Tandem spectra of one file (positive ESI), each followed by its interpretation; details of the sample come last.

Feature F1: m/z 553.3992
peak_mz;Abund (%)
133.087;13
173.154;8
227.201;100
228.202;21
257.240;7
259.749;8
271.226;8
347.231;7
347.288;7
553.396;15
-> Tentative composition C28H57O10+. A better scan would help confirm this. Estimated probability 0.71. Retention 6.3 min.
Possible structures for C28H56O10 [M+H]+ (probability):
- CCCCCCCCCCCC(=O)OCCOCCOCCOCCOCCOCCOCCOCCO (0.29)
- none of these (0.71)
Peak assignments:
- m/z 553.396 C28H57O10+ precursor
- m/z 271.226 C16H31O3+
- m/z 227.201 C14H27O2+
- m/z 173.154 C10H21O2+

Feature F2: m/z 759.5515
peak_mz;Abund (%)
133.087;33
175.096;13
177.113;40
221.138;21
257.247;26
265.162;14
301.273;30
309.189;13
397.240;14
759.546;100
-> Tentative composition C38H79O14+. A better scan would help confirm this. Estimated probability 0.73. Retention 6.6 min.
Possible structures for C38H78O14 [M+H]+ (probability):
- CCCCCCCCCCCCOCCOCCOCCOCCOCCOCCOCCOCCOCCOCCOCCOCCOCCO (0.24)
- none of these (0.76)
Peak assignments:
- m/z 759.546 C38H79O14+ precursor
- m/z 397.240 C18H37O9+
- m/z 309.189 C14H29O7+
- m/z 301.273 C18H37O3+
- m/z 265.162 C12H25O6+
- m/z 257.247 C16H33O2+
- m/z 221.138 C10H21O5+
- m/z 175.096 C8H15O4+
- m/z 133.087 C6H13O3+

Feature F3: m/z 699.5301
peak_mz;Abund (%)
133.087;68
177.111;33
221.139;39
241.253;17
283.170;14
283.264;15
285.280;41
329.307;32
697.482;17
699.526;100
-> Tentative composition C36H75O12+. Another ion of the same compound would help confirm this. Estimated probability 0.71. Retention 7.3 min.
Peak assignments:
- m/z 699.526 C36H75O12+ precursor
- m/z 329.307 C20H41O3+
- m/z 285.280 C18H37O2+
- m/z 283.264 C18H35O2+
- m/z 241.253 C16H33O+
- m/z 221.139 C10H21O5+
- m/z 177.111 C8H17O4+
- m/z 133.087 C6H13O3+

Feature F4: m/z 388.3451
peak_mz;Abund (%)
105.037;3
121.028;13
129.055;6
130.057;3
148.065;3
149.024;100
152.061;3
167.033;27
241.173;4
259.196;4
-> Composition C22H46NO4+; not identified further. Retention 8.5 min.

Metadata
Species: Homo sapiens
MS platform: maXis
Preparation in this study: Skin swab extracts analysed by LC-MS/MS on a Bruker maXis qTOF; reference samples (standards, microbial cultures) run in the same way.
Sample: material: skin swab
Project: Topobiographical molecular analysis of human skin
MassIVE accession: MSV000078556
